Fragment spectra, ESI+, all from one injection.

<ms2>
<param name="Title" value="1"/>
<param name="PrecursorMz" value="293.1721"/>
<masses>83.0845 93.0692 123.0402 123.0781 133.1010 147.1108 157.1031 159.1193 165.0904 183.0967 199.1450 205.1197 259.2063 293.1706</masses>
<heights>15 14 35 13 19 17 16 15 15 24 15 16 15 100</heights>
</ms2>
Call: Ion formula probably C15H26NaO4+. This scan alone may not settle the call. RT = 246 s

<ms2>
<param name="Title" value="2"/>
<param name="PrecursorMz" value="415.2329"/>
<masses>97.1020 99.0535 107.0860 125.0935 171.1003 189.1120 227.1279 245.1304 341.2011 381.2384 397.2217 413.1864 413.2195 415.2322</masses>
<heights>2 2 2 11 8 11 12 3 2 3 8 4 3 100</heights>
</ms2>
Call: The ion is C21H35O8+. This ion alone may not settle the call. RT = 247 s

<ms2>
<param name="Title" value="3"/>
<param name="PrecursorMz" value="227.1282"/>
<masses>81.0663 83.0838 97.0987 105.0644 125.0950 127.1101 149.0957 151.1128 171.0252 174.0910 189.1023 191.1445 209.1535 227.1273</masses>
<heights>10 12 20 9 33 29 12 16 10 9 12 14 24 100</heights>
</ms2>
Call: Ion formula probably C12H19O4+. This scan alone may not settle the call. RT = 248 s

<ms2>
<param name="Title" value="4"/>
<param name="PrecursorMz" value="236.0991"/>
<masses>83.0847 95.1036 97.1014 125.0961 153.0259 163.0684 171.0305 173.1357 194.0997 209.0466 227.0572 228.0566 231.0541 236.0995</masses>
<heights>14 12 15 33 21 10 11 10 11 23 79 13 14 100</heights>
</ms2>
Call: Formula: undetermined. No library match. RT = 249 s

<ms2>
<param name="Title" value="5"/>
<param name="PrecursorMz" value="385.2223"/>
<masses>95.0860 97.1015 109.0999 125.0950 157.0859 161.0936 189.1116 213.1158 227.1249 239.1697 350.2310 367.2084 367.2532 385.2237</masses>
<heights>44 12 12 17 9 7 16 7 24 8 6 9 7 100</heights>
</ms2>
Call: Small ions: 157.0859 C8H13O3+, 97.1015 C7H13+. Formula: undetermined. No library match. RT = 249 s

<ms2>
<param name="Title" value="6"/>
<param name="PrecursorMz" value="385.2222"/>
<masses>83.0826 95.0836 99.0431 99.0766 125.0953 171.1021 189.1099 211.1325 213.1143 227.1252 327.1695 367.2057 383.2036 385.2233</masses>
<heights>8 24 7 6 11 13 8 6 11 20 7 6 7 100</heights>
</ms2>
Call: Ion formula probably C20H33O7+. RT = 250 s

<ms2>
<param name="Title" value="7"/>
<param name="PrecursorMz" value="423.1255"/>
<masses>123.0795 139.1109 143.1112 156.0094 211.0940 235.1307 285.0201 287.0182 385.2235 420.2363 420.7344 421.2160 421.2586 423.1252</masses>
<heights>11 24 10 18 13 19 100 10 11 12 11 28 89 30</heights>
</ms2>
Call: Formula: undetermined. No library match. RT = 251 s

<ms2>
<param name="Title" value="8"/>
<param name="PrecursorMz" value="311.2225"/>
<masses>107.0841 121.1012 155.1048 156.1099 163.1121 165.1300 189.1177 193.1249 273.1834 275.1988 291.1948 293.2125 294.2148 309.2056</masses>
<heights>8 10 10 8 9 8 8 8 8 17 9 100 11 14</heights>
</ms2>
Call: Ion formula probably C18H31O4+. RT = 251 s

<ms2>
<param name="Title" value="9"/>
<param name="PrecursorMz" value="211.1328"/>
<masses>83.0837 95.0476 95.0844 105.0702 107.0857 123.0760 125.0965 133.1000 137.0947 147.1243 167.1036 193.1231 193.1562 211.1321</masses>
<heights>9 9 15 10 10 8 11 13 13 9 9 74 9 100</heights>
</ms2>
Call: The ion is C12H19O3+. RT = 251 s

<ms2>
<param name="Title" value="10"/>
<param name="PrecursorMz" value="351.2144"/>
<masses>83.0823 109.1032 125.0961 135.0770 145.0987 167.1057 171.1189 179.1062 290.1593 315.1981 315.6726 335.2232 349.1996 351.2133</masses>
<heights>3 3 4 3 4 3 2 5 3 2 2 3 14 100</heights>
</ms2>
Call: Ion formula probably C18H32NaO5+. This scan alone may not settle the call. RT = 252 s

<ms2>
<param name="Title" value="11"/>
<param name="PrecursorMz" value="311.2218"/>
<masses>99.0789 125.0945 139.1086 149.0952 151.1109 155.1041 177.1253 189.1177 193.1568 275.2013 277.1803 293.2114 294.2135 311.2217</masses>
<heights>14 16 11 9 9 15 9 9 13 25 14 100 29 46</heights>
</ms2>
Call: C18H31O4+; most likely C18H30O4 as [M+H]+. No structure assigned. RT = 252 s

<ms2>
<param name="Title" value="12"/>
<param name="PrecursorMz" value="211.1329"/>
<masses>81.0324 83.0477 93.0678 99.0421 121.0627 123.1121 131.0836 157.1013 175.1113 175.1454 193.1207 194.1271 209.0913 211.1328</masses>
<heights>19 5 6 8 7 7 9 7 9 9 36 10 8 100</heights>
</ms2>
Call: Ion formula probably C12H19O3+. RT = 252 s

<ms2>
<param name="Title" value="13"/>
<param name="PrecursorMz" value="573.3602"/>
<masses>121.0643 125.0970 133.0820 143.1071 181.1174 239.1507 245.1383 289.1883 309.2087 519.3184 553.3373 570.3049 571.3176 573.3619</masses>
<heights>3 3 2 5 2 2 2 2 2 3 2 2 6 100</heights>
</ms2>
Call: Small ions: 121.0643 C8H9O+. Formula: undetermined. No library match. RT = 253 s

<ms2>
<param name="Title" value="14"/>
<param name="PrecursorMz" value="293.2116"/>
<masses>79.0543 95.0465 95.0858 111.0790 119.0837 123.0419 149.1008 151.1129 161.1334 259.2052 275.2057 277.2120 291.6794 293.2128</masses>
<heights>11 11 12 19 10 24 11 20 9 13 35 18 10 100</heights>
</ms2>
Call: Small ions: 95.0858 C7H11+, 79.0543 C6H7+. Formula: undetermined. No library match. RT = 253 s

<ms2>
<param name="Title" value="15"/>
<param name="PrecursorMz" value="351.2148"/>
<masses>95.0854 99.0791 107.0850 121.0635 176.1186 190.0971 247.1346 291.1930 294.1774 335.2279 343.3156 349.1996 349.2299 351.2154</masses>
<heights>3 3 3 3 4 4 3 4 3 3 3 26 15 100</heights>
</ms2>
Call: Ion formula probably C20H31O5+. This scan alone may not settle the call. RT = 253 s

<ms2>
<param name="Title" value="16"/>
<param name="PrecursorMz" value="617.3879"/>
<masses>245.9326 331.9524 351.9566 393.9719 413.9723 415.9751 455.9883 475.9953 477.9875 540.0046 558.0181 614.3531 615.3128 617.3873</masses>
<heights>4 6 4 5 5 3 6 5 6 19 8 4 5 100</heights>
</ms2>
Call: Ion formula probably C30H58NaO11+. This scan alone may not settle the call. RT = 254 s

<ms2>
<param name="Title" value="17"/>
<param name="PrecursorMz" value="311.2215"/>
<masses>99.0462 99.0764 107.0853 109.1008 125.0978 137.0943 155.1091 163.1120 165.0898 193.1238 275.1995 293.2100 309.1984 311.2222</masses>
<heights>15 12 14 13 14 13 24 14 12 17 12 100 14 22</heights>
<assignment>"" "" "C8H11+" "C8H13+" "" "" "" "C11H15O+" "C10H13O2+" "" "C18H27O2+ (loss of 2 H2O)" "C18H29O3+ (loss of H2O)" "" "C18H31O4+ (precursor)"</assignment>
</ms2>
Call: C18H31O4+; most likely C18H30O4 as [M+H]+. No structure assigned. RT = 254 s

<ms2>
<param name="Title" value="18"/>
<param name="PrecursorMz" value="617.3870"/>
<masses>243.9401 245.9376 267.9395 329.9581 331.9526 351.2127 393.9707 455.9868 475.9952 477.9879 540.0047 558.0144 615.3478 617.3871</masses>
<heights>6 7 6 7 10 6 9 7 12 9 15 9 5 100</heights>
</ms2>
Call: Ion formula probably C30H58NaO11+. This scan alone may not settle the call. RT = 255 s

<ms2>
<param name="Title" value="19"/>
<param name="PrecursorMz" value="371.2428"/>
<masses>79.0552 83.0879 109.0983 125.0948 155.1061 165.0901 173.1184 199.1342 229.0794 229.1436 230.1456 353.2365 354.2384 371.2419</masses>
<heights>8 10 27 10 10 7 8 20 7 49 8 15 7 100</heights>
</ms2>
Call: Ion formula probably C20H35O6+. RT = 255 s

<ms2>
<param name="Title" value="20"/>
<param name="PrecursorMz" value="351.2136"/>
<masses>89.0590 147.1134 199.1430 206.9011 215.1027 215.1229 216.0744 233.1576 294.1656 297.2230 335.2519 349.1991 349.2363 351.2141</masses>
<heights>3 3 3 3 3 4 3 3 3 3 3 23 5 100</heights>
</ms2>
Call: Ion formula probably C18H32NaO5+. This scan alone may not settle the call. RT = 255 s

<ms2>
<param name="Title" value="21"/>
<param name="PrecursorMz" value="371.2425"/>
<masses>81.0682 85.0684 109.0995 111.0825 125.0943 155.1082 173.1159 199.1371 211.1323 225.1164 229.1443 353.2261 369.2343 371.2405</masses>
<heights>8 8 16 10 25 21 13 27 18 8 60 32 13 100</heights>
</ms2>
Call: Ion formula probably C20H35O6+. RT = 256 s

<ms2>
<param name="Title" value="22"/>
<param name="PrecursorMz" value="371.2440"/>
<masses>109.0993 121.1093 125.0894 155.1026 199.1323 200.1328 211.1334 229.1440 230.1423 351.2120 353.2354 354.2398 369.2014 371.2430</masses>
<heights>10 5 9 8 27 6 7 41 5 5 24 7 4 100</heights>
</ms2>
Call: Ion formula probably C20H35O6+. This scan alone may not settle the call. RT = 256 s

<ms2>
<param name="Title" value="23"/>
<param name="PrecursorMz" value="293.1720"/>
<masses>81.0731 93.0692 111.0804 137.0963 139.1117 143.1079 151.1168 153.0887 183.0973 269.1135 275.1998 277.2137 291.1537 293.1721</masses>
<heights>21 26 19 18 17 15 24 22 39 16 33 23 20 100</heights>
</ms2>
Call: Ion formula probably C15H26NaO4+. This scan alone may not settle the call. RT = 257 s

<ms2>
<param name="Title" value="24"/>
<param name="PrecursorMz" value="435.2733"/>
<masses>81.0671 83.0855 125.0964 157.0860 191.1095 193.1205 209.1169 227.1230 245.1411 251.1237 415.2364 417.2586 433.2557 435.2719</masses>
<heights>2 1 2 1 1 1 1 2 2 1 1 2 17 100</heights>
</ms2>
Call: Ion formula probably C23H40NaO6+. This scan alone may not settle the call. RT = 258 s

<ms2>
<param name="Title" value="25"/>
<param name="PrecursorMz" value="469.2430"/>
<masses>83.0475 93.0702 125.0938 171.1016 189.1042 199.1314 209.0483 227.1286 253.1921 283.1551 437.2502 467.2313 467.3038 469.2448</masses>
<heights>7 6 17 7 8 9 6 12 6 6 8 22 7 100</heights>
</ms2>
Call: Small ions: 171.1016 C9H15O3+, 93.0702 C7H9+. Formula: undetermined. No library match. RT = 258 s

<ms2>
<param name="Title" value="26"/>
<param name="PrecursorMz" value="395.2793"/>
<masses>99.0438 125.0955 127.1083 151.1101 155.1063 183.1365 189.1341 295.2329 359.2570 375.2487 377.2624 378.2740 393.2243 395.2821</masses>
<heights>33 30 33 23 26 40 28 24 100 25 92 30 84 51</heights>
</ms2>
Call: Losses from the precursor: 2 H2O to 359.2570. Small ions: 155.1063 C9H15O2+, 125.0955 C8H13O+, 99.0438 C5H7O2+. Formula: undetermined. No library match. RT = 258 s

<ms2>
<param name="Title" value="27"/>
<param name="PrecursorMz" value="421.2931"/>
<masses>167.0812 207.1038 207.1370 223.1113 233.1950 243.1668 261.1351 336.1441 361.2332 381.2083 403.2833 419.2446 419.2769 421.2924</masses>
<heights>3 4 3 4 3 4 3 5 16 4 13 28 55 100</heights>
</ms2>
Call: Ion formula probably C25H41O5+. This scan alone may not settle the call. RT = 259 s

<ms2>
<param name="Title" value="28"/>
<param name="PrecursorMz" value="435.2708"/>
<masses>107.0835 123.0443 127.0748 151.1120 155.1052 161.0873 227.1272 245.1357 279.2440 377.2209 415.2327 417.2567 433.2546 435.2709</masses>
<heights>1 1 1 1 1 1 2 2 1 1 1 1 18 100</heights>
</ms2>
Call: Ion formula probably C23H40NaO6+. This scan alone may not settle the call. RT = 259 s

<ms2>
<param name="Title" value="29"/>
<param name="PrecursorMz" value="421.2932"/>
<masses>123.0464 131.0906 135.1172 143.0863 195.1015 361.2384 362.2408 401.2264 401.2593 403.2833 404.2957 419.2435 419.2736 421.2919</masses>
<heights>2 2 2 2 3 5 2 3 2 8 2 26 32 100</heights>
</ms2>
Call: Ion formula probably C25H41O5+. This scan alone may not settle the call. RT = 260 s
